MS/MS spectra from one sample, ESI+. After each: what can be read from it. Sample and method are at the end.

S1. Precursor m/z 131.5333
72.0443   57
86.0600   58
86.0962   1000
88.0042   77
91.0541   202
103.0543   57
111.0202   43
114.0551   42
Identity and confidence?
Unknown. It comes off at 7.1 min.

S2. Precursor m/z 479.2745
353.2076   340 C21H30NaO3+ (C7H10O2 lost)
354.2108   42
394.1678   28
412.1781   82
435.1943   41
479.2751   1000 precursor
What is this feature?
Best ion formula, uncertain: C28H40NaO5+. This scan alone may not settle the call. It comes off at 7.2 min.

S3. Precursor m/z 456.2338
69.0698   51 C5H9+
81.0697   32 C6H9+
83.0853   23 C6H11+
95.0852   26 C7H11+
107.0852   20 C8H11+
121.1010   19
210.0368   141 C7H9NNaO5+
243.1372   25 C16H19O2+
269.1869   18 C17H26NaO+ (C7H9NO5 lost)
287.1974   51 C17H28NaO2+ (C7H7NO4 lost)
313.2145   25 C21H29O2+ (C3H6NNaO4 lost)
394.1953   24
412.1951   211
413.1981   32
420.2129   65
438.2232   131 C24H33NNaO5+ (H2O lost)
439.2288   21
456.2333   1000 precursor
Identity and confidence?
Ion C24H35NNaO6+, likely [M+Na]+ of C24H35NO6; structure open. It comes off at 7.2 min.

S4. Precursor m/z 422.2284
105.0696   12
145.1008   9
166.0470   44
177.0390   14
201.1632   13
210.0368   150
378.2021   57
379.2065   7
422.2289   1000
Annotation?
Best ion formula, uncertain: C24H33NNaO4+. It comes off at 7.3 min.

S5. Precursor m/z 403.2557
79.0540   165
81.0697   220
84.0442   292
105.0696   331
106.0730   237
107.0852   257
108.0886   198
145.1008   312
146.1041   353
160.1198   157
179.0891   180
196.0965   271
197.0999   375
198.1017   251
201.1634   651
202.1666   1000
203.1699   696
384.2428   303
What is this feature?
Fragments with one fitting formula: 145.1008 C11H13+, 107.0852 C8H11+, 105.0696 C8H9+, 84.0442 C4H6NO+, 81.0697 C6H9+, 79.0540 C6H7+. Commonly read as 84.0442 (glutamate or glutamine fragment), though other structures fit. It comes off at 7.3 min.

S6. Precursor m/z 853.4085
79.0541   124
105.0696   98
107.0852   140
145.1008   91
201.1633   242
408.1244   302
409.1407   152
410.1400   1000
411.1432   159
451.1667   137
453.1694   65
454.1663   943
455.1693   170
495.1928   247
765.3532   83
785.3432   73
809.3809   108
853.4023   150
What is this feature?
Fragments with one fitting formula: 145.1008 C11H13+, 107.0852 C8H11+, 105.0696 C8H9+, 79.0541 C6H7+. It comes off at 7.3 min.

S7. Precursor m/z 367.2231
177.0518   868 C8H10NaO3+ (C14H22 lost)
178.0552   38
367.2231   1000 precursor
Annotation?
Best ion formula, uncertain: C22H32NaO3+. Likely class: Prenol lipids. It comes off at 7.4 min.
Structure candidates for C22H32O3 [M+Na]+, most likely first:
- Tricycloalternarene 4a, COC1CCC(=O)C2=C1OC1(C)CC=C(C(C)CCC=C(C)C)C1C2 (19%)
- Tricycloalternarene 4b, COC1CCC2=C(CC3C(C(C)CCC=C(C)C)=CCC3(C)O2)C1=O (16%)
- not listed (65%)

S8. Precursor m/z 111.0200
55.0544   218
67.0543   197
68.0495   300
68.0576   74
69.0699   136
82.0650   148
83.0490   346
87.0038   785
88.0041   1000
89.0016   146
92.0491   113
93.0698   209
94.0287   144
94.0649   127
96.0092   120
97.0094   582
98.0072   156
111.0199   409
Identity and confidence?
No confident match or formula. It comes off at 7.4 min.

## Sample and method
Organism: Alternaria
Mass spectrometer: Q Exactive
Run details: time: 3 weeks; material: fungal culture extract; method: C18 reverse phase, positive ESI, Q Exactive; extract: ethyl acetate
Dataset: Chemical and Genetic Fungal Diversity
